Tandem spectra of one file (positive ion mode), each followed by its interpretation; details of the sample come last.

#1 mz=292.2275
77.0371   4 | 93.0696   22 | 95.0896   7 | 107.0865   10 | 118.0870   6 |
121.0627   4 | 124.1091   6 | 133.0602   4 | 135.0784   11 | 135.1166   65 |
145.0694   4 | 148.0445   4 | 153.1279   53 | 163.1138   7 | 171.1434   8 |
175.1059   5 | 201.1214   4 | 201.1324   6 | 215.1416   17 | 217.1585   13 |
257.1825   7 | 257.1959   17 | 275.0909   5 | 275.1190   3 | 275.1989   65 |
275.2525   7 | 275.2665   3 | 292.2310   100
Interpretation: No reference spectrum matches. Candidate ion formulas, none certain: C18H30NO2+ (52% of fragment height). The first would be C18H29NO2 as [M+H]+. Under C18H30NO2+: fragments: 275.1989 C18H27O2+, 217.1585 C15H21O+, 215.1416 C15H19O+, 153.1279 C10H17O+, 135.1166 C10H15+, 118.0870 C5H12NO2+, 93.0696 C7H9+. RT = 1.3 min

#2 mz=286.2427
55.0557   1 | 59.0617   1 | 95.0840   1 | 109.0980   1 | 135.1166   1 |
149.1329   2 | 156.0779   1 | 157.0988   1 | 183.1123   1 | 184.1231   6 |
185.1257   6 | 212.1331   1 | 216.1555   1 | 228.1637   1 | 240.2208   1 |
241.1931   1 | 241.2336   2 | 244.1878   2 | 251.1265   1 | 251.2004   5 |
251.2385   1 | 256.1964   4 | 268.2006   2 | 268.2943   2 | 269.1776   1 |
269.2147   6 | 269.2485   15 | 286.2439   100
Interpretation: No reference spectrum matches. No formula scored well. RT = 1.3 min

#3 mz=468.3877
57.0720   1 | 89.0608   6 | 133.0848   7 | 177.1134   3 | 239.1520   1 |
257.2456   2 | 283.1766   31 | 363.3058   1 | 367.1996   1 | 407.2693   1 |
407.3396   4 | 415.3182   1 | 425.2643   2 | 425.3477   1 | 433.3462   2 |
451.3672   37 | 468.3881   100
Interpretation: Best ion formula, uncertain: C24H54NO7+. This spectrum alone may not be enough to confirm it. RT = 1.7 min

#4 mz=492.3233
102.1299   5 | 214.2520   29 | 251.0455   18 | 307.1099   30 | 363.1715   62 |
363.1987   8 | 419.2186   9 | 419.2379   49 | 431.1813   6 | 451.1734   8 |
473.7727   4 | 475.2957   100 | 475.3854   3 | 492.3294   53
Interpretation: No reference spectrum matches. Candidate ion formulas, none certain: C27H46N3O3S+ (72% of fragment height). Losses from the precursor: NH3 to 475.2957. RT = 1.6 min

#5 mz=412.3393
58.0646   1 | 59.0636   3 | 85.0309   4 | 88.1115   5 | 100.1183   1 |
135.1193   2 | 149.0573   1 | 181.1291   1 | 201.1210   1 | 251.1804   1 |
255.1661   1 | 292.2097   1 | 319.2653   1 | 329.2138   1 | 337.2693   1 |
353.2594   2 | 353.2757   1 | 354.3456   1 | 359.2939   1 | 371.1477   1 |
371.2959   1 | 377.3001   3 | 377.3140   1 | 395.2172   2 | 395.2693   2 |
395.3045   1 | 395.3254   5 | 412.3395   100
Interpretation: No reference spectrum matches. No formula scored well. Low-mass fragments fit 88.1115 C5H14N+, 58.0646 C3H8N+. RT = 1.5 min

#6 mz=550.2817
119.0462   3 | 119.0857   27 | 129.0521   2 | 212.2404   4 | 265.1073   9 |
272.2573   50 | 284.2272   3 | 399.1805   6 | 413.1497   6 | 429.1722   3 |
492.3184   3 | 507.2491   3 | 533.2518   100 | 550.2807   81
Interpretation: Best ion formula, uncertain: C32H40NO7+. (p = 0.58). RT = 1.3 min.
Assigned peaks: 550.2807 = precursor; 533.2518 = C32H37O7+; 399.1805 = C23H27O6+; 265.1073 = C14H17O5+; 119.0857 = C9H11+

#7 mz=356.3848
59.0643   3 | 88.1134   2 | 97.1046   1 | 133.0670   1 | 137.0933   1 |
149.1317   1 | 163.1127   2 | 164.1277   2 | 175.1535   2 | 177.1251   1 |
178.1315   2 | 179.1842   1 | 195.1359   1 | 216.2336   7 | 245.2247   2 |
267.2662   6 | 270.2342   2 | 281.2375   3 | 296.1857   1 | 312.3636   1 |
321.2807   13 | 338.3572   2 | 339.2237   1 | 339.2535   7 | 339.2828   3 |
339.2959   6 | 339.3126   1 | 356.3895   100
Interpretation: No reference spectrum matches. No formula scored well. Low-mass fragments fit 149.1317 C11H17+. RT = 1.7 min

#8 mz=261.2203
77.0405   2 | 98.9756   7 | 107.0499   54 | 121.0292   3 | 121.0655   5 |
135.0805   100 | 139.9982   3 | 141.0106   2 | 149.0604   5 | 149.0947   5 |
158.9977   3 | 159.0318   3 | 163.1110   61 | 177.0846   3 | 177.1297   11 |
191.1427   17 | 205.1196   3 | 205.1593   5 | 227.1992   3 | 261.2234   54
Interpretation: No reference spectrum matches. Candidate ion formulas, none certain: C18H29O+ (55% of fragment height). Under C18H29O+: peaks explained: 205.1593 C14H21O+, 191.1427 C13H19O+, 163.1110 C11H15O+, 135.0805 C9H11O+, 121.0655 C8H9O+, 107.0499 C7H7O+. RT = 1.8 min

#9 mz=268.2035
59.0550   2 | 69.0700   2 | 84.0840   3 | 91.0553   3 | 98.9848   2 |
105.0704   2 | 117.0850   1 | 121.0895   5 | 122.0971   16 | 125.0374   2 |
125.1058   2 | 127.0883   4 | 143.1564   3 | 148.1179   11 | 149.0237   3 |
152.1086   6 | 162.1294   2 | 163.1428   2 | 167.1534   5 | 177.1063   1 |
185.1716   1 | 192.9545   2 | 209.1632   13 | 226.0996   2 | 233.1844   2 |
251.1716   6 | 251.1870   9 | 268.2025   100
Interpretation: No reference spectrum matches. No formula scored well. Low-mass fragments fit 122.0971 C8H12N+, 105.0704 C8H9+, 69.0700 C5H9+. RT = 1.5 min

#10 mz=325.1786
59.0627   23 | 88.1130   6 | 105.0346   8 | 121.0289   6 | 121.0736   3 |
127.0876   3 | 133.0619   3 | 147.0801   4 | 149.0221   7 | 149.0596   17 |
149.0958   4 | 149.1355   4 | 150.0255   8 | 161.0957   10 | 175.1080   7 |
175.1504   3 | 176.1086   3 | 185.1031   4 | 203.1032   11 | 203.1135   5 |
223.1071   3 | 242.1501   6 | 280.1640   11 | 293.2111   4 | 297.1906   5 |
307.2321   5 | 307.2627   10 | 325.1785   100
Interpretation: Best ion formula, uncertain: C21H25O3+. A better scan would help confirm this. RT = 1.1 min

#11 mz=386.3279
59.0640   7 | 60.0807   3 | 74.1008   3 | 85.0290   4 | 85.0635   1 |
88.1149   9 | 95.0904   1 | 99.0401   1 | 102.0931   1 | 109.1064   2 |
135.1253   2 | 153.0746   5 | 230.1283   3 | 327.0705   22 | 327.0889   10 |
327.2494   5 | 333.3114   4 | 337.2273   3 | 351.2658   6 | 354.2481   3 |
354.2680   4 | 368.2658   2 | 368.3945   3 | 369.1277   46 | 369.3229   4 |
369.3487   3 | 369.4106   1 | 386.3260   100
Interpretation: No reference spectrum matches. No formula scored well. Low-mass fragments fit 85.0290 C4H5O2+, 60.0807 C3H10N+. RT = 1.3 min

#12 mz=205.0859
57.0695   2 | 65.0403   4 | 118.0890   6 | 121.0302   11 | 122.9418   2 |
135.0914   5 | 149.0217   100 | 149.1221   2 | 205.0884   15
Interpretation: Ion formula C12H13O3+; adduct and structure open. A better scan would help confirm this. Much of the strong signal is not assigned to this ion. RT = 1.5 min

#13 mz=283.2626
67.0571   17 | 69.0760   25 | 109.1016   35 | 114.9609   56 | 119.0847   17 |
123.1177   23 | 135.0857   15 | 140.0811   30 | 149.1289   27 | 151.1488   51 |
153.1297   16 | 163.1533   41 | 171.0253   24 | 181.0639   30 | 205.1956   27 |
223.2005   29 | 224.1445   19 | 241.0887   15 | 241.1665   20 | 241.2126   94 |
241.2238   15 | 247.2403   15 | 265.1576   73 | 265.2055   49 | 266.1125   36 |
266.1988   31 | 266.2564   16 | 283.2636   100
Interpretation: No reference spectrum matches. No formula scored well. Losses from the precursor: 2 H2O to 247.2403. Low-mass fragments fit 151.1488 C11H19+, 109.1016 C8H13+. RT = 1.2 min

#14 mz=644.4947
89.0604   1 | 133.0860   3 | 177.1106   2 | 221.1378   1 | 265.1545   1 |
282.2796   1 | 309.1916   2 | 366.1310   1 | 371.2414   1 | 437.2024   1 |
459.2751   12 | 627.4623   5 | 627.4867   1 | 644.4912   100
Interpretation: Best ion formula, uncertain: C32H70NO11+. A better scan would help confirm this. RT = 1.5 min

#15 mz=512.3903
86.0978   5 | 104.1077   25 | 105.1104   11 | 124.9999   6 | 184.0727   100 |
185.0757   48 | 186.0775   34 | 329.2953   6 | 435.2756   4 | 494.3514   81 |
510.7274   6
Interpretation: Best ion formula, uncertain: C25H56N2O6P+. The selected precursor is its M+1 isotope peak. RT = 2.0 min

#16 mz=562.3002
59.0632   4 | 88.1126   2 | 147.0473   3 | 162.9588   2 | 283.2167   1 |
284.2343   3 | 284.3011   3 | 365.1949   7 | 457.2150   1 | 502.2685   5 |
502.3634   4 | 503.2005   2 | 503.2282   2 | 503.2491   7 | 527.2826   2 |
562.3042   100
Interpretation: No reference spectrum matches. No formula scored well. Losses from the precursor: C3H9N to 503.2282. Low-mass fragments fit 88.1126 C5H14N+. RT = 1.6 min

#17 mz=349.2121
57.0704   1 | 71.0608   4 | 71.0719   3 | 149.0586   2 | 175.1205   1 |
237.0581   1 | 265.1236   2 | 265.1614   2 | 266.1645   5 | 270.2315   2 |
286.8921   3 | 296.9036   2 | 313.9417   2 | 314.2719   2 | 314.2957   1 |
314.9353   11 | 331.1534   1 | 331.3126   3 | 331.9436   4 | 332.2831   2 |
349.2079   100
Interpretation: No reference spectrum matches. No formula scored well. Low-mass fragments fit 71.0608 C3H7N2+, 57.0704 C4H9+. RT = 1.9 min

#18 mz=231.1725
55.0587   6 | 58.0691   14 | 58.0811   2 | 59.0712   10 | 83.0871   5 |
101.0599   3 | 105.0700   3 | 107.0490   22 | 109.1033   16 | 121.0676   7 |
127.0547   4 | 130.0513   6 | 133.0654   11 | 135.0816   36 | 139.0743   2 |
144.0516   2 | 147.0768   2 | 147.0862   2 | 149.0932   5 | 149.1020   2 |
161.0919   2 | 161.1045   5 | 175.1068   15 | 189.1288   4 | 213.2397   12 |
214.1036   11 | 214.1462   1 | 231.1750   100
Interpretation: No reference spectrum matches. No formula scored well. Low-mass fragments fit 105.0700 C8H9+. RT = 1.2 min

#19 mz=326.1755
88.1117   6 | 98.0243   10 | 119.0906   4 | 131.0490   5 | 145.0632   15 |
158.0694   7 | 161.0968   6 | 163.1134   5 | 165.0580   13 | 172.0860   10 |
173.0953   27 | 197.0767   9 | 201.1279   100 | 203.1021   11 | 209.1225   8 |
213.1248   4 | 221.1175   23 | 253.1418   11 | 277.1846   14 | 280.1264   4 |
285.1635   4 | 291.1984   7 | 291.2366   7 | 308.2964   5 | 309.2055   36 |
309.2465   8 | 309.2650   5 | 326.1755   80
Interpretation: Best ion formula, uncertain: C20H24NO3+. A better scan would help confirm this. (p = 0.77). RT = 1.0 min.
Assigned peaks: 326.1755 = precursor; 221.1175 = C13H17O3+; 201.1279 = C14H17O+; 173.0953 = C12H13O+; 165.0580 = C12H7N+•; 161.0968 = C11H13O+; 131.0490 = C9H7O+; 98.0243 = C4H4NO2+; 88.1117 = C5H14N+

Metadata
Species: Mus musculus
This injection: time: 24 weeks of age; strain: C57BL/6; material: dorsal root ganglia; treatment: high-fat diet
Title: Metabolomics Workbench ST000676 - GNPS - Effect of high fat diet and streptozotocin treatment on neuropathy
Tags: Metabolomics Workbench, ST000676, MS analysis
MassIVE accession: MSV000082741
